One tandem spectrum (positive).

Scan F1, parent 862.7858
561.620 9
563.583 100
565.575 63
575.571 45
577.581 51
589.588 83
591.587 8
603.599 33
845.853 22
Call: The ion is C54H104NO6+. A better scan would help confirm this. Observed at 28.0 min.

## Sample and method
Organism or sample type: Homo sapiens
Mass spectrometer: LTQ Velos ETD
Material: blood plasma
Method: LC-MS/MS lipidomics, positive mode
Title: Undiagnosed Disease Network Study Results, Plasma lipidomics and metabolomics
